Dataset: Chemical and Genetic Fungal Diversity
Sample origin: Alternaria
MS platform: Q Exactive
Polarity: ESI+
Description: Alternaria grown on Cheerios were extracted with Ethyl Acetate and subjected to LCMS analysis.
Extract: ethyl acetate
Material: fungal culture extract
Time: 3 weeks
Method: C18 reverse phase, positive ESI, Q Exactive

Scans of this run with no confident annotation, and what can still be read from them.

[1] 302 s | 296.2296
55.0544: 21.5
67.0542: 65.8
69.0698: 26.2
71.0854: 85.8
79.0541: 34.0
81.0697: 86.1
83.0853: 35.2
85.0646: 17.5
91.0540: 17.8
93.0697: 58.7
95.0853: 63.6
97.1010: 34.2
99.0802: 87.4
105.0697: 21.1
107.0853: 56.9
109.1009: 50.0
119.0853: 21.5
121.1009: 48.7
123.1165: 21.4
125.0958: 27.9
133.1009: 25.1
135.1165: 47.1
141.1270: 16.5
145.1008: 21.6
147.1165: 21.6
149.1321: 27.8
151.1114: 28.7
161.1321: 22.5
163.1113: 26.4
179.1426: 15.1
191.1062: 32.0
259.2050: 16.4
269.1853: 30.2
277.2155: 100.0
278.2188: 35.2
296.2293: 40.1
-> The ion is C18H31O3+. The selected precursor is its M+1 isotope peak.

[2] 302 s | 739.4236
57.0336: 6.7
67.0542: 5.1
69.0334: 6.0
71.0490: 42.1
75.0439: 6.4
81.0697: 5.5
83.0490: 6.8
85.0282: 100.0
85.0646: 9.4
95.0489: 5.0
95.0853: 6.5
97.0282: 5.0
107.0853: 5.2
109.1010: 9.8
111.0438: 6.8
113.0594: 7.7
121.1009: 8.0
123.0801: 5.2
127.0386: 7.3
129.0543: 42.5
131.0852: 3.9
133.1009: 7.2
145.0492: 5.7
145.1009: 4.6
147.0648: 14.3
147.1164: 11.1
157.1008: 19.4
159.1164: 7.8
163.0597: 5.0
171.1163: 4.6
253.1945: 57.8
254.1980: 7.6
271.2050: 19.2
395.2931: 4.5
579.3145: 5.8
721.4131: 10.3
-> Tentatively CC1OC(OC2C(OC3CCC4(C)C(=CCC5C4CCC4(C)C5CC5OC6(CCC(CO)CO6)C(C)C54)C3)OC(CO)C(O)C2O)C(O)C(O)C1O or a related isomer (C39H62O13, [M+H]+). Likely class: Steroids and steroid derivatives.
Annotated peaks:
m/z 57.0336 C3H5O+
m/z 67.0542 C5H7+
m/z 69.0334 C4H5O+
m/z 71.0490 C4H7O+
m/z 75.0439 C3H7O2+
m/z 81.0697 C6H9+
m/z 83.0490 C5H7O+
m/z 85.0282 C4H5O2+
m/z 85.0646 C5H9O+
m/z 95.0489 C6H7O+
m/z 95.0853 C7H11+
m/z 97.0282 C5H5O2+
m/z 107.0853 C8H11+
m/z 109.1010 C8H13+
m/z 111.0438 C6H7O2+
m/z 113.0594 C6H9O2+
m/z 123.0801 C8H11O+
m/z 127.0386 C6H7O3+
m/z 129.0543 C6H9O3+
m/z 133.1009 C10H13+
m/z 145.0492 C6H9O4+
m/z 145.1009 C11H13+
m/z 147.0648 C6H11O4+
m/z 147.1164 C11H15+
m/z 157.1008 C12H13+
m/z 159.1164 C12H15+
m/z 163.0597 C6H11O5+
m/z 171.1163 C13H15+
m/z 253.1945 C19H25+
m/z 271.2050 C19H27O+
m/z 395.2931 C27H39O2+
m/z 579.3145 C31H47O10+
m/z 721.4131 C39H61O12+ loss of H2O

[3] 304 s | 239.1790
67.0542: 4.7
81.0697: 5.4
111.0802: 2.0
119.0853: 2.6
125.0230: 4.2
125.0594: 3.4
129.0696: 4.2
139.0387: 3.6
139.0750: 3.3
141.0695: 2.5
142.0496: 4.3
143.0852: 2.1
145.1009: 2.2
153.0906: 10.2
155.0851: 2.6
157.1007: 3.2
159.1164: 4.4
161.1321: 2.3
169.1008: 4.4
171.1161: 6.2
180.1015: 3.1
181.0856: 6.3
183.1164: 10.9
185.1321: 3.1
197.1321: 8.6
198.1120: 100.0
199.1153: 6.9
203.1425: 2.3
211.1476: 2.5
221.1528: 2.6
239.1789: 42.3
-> Tentative composition C18H23+. Possibly formed in the source. Some main peaks are unassigned, so the spectrum may be mixed.

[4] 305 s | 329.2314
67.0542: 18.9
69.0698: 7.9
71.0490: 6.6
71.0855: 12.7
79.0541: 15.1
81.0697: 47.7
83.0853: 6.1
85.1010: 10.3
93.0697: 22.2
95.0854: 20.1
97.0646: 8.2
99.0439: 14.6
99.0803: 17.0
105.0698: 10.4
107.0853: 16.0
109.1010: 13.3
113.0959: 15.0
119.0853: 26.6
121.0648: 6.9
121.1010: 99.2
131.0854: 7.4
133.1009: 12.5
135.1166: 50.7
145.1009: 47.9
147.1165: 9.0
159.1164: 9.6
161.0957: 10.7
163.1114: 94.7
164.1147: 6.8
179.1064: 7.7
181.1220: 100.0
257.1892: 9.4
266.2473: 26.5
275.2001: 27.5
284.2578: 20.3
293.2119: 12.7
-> A weak lead: FA 18:2;O3, C18H32O5, [M+H]+. This scan alone may not settle the call.
Annotated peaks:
m/z 67.0542 C5H7+
m/z 69.0698 C5H9+
m/z 71.0490 C4H7O+
m/z 71.0855 C5H11+
m/z 79.0541 C6H7+
m/z 81.0697 C6H9+
m/z 83.0853 C6H11+
m/z 85.1010 C6H13+
m/z 93.0697 C7H9+
m/z 95.0854 C7H11+
m/z 97.0646 C6H9O+
m/z 99.0439 C5H7O2+
m/z 99.0803 C6H11O+
m/z 105.0698 C8H9+
m/z 107.0853 C8H11+
m/z 109.1010 C8H13+
m/z 113.0959 C7H13O+
m/z 119.0853 C9H11+
m/z 121.0648 C8H9O+
m/z 131.0854 C10H11+
m/z 133.1009 C10H13+
m/z 135.1166 C10H15+
m/z 145.1009 C11H13+
m/z 147.1165 C11H15+
m/z 159.1164 C12H15+
m/z 161.0957 C11H13O+
m/z 163.1114 C11H15O+
m/z 179.1064 C11H15O2+
m/z 181.1220 C11H17O2+
m/z 257.1892 C18H25O+ loss of H8O4
m/z 275.2001 C18H27O2+ loss of 3 H2O

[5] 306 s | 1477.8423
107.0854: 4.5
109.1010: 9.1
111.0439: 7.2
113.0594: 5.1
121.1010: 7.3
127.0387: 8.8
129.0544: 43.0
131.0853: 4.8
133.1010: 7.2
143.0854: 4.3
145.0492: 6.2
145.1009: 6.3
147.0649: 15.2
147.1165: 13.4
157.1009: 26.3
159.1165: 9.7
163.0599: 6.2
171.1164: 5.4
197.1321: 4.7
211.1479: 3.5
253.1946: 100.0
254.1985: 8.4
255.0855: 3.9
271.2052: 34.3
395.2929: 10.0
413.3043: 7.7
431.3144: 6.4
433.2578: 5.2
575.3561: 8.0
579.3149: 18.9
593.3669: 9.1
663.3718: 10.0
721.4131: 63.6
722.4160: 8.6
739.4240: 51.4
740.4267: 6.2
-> Tentative composition C78H125O26+.
Annotated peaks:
m/z 107.0854 C8H11+
m/z 109.1010 C8H13+
m/z 111.0439 C6H7O2+
m/z 113.0594 C6H9O2+
m/z 127.0387 C6H7O3+
m/z 129.0544 C6H9O3+
m/z 131.0853 C10H11+
m/z 133.1010 C10H13+
m/z 143.0854 C11H11+
m/z 145.0492 C6H9O4+
m/z 145.1009 C11H13+
m/z 147.0649 C6H11O4+
m/z 147.1165 C11H15+
m/z 157.1009 C12H13+
m/z 159.1165 C12H15+
m/z 163.0599 C6H11O5+
m/z 171.1164 C13H15+
m/z 197.1321 C15H17+
m/z 253.1946 C19H25+
m/z 271.2052 C19H27O+
m/z 395.2929 C27H39O2+
m/z 413.3043 C27H41O3+
m/z 431.3144 C27H43O4+
m/z 433.2578 C25H37O6+

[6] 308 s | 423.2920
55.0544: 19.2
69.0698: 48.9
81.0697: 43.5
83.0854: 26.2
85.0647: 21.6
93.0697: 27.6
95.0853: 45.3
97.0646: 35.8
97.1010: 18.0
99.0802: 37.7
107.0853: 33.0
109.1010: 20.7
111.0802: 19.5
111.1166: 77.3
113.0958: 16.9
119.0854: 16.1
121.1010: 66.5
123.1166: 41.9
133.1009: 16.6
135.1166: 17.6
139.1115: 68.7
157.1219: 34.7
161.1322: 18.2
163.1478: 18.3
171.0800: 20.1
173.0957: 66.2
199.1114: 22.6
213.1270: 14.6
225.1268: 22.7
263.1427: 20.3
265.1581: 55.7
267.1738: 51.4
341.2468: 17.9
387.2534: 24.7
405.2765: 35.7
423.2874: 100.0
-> By mass alone: 163.1478 C12H19+, 161.1322 C12H17+, 157.1219 C9H17O2+, 139.1115 C9H15O+, 135.1166 C10H15+, 133.1009 C10H13+, 123.1166 C9H15+, 119.0854 C9H11+, 113.0958 C7H13O+, 111.1166 C8H15+, 111.0802 C7H11O+, 109.1010 C8H13+, 107.0853 C8H11+, 99.0802 C6H11O+, 97.1010 C7H13+, 97.0646 C6H9O+, 95.0853 C7H11+, 93.0697 C7H9+, 85.0647 C5H9O+, 83.0854 C6H11+, 81.0697 C6H9+, 69.0698 C5H9+, 55.0544 C4H7+. Ranked ion formulas (unconfirmed): C25H43O3S+ 0.13.

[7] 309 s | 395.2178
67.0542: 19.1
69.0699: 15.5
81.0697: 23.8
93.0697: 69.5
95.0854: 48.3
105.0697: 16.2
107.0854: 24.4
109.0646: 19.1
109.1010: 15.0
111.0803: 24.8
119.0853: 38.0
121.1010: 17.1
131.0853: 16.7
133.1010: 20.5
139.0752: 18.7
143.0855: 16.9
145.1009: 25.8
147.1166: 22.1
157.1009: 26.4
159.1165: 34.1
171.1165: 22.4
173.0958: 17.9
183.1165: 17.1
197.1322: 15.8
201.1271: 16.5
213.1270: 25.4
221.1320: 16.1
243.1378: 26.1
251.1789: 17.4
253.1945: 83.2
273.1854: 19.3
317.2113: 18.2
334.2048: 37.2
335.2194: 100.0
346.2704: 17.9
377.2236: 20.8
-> By mass alone: 171.1165 C13H15+, 159.1165 C12H15+, 157.1009 C12H13+, 147.1166 C11H15+, 145.1009 C11H13+, 143.0855 C11H11+, 139.0752 C8H11O2+, 133.1010 C10H13+, 131.0853 C10H11+, 119.0853 C9H11+, 111.0803 C7H11O+, 109.1010 C8H13+, 109.0646 C7H9O+, 107.0854 C8H11+, 105.0697 C8H9+, 95.0854 C7H11+, 93.0697 C7H9+, 81.0697 C6H9+, 69.0699 C5H9+, 67.0542 C5H7+.

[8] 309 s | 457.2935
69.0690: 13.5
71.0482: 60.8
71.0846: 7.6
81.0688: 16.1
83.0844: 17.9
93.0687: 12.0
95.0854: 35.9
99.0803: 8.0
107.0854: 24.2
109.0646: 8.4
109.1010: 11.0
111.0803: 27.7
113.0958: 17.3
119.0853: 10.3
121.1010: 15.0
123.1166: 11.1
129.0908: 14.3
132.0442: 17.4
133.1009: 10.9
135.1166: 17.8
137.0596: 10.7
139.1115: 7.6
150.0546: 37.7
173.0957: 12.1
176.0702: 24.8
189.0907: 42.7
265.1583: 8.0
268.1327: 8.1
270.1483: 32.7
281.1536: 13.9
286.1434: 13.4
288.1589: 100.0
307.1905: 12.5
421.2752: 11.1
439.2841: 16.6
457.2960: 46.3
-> The ion is C28H41O5+. This scan alone may not settle the call.
Annotated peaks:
m/z 69.0690 C5H9+
m/z 71.0482 C4H7O+
m/z 71.0846 C5H11+
m/z 81.0688 C6H9+
m/z 83.0844 C6H11+
m/z 93.0687 C7H9+
m/z 95.0854 C7H11+
m/z 99.0803 C6H11O+
m/z 107.0854 C8H11+
m/z 109.0646 C7H9O+
m/z 109.1010 C8H13+
m/z 111.0803 C7H11O+
m/z 113.0958 C7H13O+
m/z 119.0853 C9H11+
m/z 123.1166 C9H15+
m/z 129.0908 C7H13O2+
m/z 133.1009 C10H13+
m/z 135.1166 C10H15+
m/z 137.0596 C8H9O2+
m/z 139.1115 C9H15O+
m/z 173.0957 C12H13O+
m/z 189.0907 C12H13O2+
m/z 265.1583 C19H21O+
m/z 281.1536 C19H21O2+
m/z 307.1905 C18H27O4+
m/z 439.2841 C28H39O4+ loss of H2O
m/z 457.2960 precursor

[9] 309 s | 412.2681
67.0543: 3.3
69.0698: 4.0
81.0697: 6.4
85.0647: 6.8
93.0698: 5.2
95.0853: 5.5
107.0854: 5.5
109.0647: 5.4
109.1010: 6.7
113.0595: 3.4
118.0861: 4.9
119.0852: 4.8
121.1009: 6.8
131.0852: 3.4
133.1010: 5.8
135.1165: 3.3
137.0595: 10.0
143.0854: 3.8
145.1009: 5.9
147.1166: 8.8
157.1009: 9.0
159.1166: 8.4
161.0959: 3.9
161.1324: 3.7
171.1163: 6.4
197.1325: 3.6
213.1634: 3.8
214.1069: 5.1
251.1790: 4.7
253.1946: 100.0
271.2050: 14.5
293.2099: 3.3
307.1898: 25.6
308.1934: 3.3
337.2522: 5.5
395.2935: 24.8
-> C22H38NO6+; most likely C22H34O6 as [M+NH4]+. No structure assigned. This scan alone may not settle the call.
Annotated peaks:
m/z 69.0698 C5H9+
m/z 81.0697 C6H9+
m/z 85.0647 C5H9O+
m/z 93.0698 C7H9+
m/z 95.0853 C7H11+
m/z 107.0854 C8H11+
m/z 109.0647 C7H9O+
m/z 109.1010 C8H13+
m/z 119.0852 C9H11+
m/z 133.1010 C10H13+
m/z 137.0595 C8H9O2+
m/z 145.1009 C11H13+
m/z 147.1166 C11H15+
m/z 157.1009 C12H13+
m/z 159.1166 C12H15+
m/z 171.1163 C13H15+
m/z 214.1069 C10H16NO4+
m/z 251.1790 C19H23+
m/z 253.1946 C19H25+
m/z 271.2050 C19H27O+
m/z 307.1898 C18H27O4+

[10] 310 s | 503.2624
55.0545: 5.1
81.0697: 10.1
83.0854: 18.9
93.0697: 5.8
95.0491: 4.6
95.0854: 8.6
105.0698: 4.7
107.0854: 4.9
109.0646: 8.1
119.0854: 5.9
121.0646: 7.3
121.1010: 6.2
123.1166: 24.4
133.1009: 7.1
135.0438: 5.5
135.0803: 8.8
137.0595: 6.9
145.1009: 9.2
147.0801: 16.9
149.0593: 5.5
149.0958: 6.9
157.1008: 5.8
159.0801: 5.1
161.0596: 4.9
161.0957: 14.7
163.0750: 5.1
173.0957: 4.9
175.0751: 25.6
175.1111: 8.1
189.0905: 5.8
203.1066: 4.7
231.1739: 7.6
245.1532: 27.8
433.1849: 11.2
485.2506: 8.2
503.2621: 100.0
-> Tentative composition C28H39O8+. This scan alone may not settle the call.
Annotated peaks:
m/z 55.0545 C4H7+
m/z 81.0697 C6H9+
m/z 83.0854 C6H11+
m/z 93.0697 C7H9+
m/z 95.0491 C6H7O+
m/z 95.0854 C7H11+
m/z 105.0698 C8H9+
m/z 107.0854 C8H11+
m/z 109.0646 C7H9O+
m/z 119.0854 C9H11+
m/z 121.0646 C8H9O+
m/z 123.1166 C9H15+
m/z 133.1009 C10H13+
m/z 135.0438 C8H7O2+
m/z 135.0803 C9H11O+
m/z 137.0595 C8H9O2+
m/z 145.1009 C11H13+
m/z 147.0801 C10H11O+
m/z 149.0593 C9H9O2+
m/z 149.0958 C10H13O+
m/z 157.1008 C12H13+
m/z 159.0801 C11H11O+
m/z 161.0596 C10H9O2+
m/z 161.0957 C11H13O+
m/z 163.0750 C10H11O2+
m/z 173.0957 C12H13O+
m/z 175.0751 C11H11O2+
m/z 175.1111 C12H15O+
m/z 189.0905 C12H13O2+
m/z 203.1066 C13H15O2+
m/z 231.1739 C16H23O+
m/z 245.1532 C16H21O2+
m/z 433.1849 C23H29O8+ loss of C5H10
m/z 503.2621 precursor

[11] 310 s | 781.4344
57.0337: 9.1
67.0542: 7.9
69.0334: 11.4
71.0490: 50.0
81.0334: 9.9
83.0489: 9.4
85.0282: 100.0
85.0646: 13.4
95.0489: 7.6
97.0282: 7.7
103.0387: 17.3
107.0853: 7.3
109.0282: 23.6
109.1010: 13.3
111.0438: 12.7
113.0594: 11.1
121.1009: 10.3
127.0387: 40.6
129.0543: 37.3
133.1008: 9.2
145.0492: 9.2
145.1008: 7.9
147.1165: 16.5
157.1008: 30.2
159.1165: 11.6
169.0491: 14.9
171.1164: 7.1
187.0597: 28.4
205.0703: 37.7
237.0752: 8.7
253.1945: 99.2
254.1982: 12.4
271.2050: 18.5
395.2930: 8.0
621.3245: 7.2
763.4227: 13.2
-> C41H65O14+; most likely C41H64O14 as [M+H]+. No structure assigned. Likely class: Steroids and steroid derivatives.
Annotated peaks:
m/z 57.0337 C3H5O+
m/z 67.0542 C5H7+
m/z 69.0334 C4H5O+
m/z 71.0490 C4H7O+
m/z 81.0334 C5H5O+
m/z 83.0489 C5H7O+
m/z 85.0282 C4H5O2+
m/z 85.0646 C5H9O+
m/z 95.0489 C6H7O+
m/z 97.0282 C5H5O2+
m/z 103.0387 C4H7O3+
m/z 107.0853 C8H11+
m/z 109.0282 C6H5O2+
m/z 109.1010 C8H13+
m/z 111.0438 C6H7O2+
m/z 113.0594 C6H9O2+
m/z 127.0387 C6H7O3+
m/z 129.0543 C6H9O3+
m/z 133.1008 C10H13+
m/z 145.0492 C6H9O4+
m/z 145.1008 C11H13+
m/z 147.1165 C11H15+
m/z 157.1008 C12H13+
m/z 159.1165 C12H15+
m/z 169.0491 C8H9O4+
m/z 171.1164 C13H15+
m/z 187.0597 C8H11O5+
m/z 205.0703 C8H13O6+
m/z 237.0752 C12H13O5+
m/z 253.1945 C19H25+
m/z 271.2050 C19H27O+
m/z 395.2930 C27H39O2+
m/z 621.3245 C33H49O11+
m/z 763.4227 C41H63O13+ loss of H2O

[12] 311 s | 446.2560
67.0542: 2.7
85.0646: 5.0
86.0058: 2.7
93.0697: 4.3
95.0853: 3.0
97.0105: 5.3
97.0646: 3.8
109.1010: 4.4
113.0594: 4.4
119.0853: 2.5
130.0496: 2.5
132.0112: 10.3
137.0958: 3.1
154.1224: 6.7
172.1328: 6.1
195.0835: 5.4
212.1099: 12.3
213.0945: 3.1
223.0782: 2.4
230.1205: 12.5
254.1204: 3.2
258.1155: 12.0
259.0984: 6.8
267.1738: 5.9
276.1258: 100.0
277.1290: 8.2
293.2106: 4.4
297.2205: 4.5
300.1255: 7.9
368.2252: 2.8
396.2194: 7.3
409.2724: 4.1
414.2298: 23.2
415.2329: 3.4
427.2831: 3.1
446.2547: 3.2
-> Tentative composition C22H40NO6S+.
Annotated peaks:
m/z 85.0646 C5H9O+
m/z 93.0697 C7H9+
m/z 97.0105 C5H5S+
m/z 109.1010 C8H13+
m/z 113.0594 C6H9O2+
m/z 132.0112 C4H6NO2S+
m/z 154.1224 C9H16NO+
m/z 172.1328 C9H18NO2+
m/z 195.0835 C11H15OS+
m/z 212.1099 C11H18NOS+
m/z 230.1205 C11H20NO2S+
m/z 258.1155 C12H20NO3S+
m/z 259.0984 C12H19O4S+
m/z 267.1738 C19H23O+
m/z 276.1258 C12H22NO4S+
m/z 293.2106 C18H29O3+
m/z 297.2205 C21H29O+
m/z 300.1255 C14H22NO4S+
m/z 396.2194 C21H34NO4S+ loss of CH6O2
m/z 414.2298 C21H36NO5S+ loss of CH4O
m/z 446.2547 precursor

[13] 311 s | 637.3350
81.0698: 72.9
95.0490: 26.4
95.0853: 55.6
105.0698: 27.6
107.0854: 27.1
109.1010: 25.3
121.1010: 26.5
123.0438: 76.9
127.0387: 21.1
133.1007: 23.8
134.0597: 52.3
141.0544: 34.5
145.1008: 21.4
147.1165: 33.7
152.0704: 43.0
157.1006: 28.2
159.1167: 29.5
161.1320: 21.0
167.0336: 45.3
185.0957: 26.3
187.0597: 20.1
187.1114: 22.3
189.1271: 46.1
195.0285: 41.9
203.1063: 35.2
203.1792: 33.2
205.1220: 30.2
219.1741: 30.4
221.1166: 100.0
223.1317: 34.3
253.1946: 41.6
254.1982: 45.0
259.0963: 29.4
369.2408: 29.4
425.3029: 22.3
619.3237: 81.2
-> Mass differences fit H2O to 619.3237. By mass alone: 161.1320 C12H17+, 159.1167 C12H15+, 157.1006 C12H13+, 152.0704 C8H10NO2+, 147.1165 C11H15+, 145.1008 C11H13+, 141.0544 C7H9O3+, 133.1007 C10H13+, 127.0387 C6H7O3+, 123.0438 C7H7O2+, 109.1010 C8H13+, 107.0854 C8H11+, 105.0698 C8H9+, 95.0853 C7H11+, 95.0490 C6H7O+, 81.0698 C6H9+. Ranked ion formulas (unconfirmed): C36H46N4NaO5+ 0.11; C32H50ClN4O7+ 0.08.

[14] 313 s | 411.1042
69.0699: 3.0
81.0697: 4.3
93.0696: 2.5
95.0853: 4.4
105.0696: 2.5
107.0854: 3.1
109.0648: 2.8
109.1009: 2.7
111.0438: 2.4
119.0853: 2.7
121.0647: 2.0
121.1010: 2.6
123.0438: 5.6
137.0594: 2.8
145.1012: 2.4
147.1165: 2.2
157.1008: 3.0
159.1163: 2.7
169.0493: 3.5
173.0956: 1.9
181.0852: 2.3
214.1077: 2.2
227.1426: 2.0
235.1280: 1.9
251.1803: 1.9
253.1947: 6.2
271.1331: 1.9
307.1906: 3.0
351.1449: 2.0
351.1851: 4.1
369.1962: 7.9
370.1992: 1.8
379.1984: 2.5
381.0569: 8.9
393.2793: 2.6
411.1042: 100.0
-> Tentative composition C20H20NaO8+.
Annotated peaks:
m/z 69.0699 C5H9+
m/z 81.0697 C6H9+
m/z 93.0696 C7H9+
m/z 95.0853 C7H11+
m/z 105.0696 C8H9+
m/z 107.0854 C8H11+
m/z 109.0648 C7H9O+
m/z 109.1009 C8H13+
m/z 111.0438 C6H7O2+
m/z 119.0853 C9H11+
m/z 121.0647 C8H9O+
m/z 123.0438 C7H7O2+
m/z 137.0594 C8H9O2+
m/z 145.1012 C11H13+
m/z 147.1165 C11H15+
m/z 157.1008 C12H13+
m/z 159.1163 C12H15+
m/z 169.0493 C8H9O4+
m/z 173.0956 C12H13O+
m/z 181.0852 C10H13O3+
m/z 227.1426 C16H19O+
m/z 271.1331 C17H19O3+
m/z 381.0569 C18H14NaO8+ loss of C2H6
m/z 411.1042 precursor

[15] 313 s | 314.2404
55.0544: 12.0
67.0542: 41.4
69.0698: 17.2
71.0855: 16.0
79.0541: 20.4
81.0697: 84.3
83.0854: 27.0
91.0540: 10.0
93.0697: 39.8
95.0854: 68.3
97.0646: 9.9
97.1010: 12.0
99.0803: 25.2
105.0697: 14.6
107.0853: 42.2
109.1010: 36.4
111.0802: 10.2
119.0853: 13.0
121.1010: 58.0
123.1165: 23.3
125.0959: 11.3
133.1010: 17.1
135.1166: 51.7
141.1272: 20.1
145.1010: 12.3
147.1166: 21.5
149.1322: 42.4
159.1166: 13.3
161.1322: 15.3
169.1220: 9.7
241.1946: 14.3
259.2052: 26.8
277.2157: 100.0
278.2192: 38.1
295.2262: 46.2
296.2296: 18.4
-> Tentative composition C18H33O4+. The selected precursor is its M+1 isotope peak.
